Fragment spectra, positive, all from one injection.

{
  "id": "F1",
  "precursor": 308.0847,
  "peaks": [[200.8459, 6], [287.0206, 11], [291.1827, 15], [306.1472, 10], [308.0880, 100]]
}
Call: Ion formula probably C16H15NNaO4+. Another ion of the same compound would help confirm this. Retention 271 s.

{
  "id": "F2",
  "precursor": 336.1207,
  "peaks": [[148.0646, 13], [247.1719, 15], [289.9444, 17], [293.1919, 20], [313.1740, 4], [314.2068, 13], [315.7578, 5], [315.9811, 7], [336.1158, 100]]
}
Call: Composition C18H19NNaO4+; not identified further. Another ion of the same compound would help confirm this. Retention 369 s.

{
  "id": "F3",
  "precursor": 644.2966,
  "peaks": [[266.0833, 8], [267.9866, 8], [268.0535, 7, "C10H10N3O6+"], [268.0928, 87, "C11H14N3O5+"], [269.0991, 15], [271.1105, 11], [286.1162, 20, "C15H16N3O3+"], [287.1170, 11, "C19H15N2O+"], [314.1374, 100], [315.1297, 23], [334.1036, 16], [336.1164, 19], [337.1206, 10], [425.8931, 7], [445.9953, 10], [448.0816, 8, "C22H14N3O8+"], [449.0398, 8], [640.0585, 8]]
}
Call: [2M+NH4]+ of C18H19NO4, probably Coumarin 314, CCOC(=O)c1cc2cc3c4c(c2oc1=O)CCCN4CCC3. Another ion of the same compound would help confirm this. (p = 0.87). Retention 303 s.

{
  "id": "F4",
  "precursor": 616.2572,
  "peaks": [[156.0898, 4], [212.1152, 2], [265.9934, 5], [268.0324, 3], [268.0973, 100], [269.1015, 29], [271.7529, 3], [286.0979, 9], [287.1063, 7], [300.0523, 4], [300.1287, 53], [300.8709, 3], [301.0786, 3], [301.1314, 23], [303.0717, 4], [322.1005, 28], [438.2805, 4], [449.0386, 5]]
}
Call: Candidate ion formulas, none certain: C28H42NO14+ 0.38. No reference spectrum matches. Retention 278 s.

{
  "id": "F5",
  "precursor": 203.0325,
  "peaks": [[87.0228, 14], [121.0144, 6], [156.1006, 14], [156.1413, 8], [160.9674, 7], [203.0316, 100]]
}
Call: Ion formula probably C11H7O4+. Retention 50 s.

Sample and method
Mass spectrometer: maXis
Sample metadata: run type: pooled QC
Dataset: Staphylococcus healthy skin isolates
Repository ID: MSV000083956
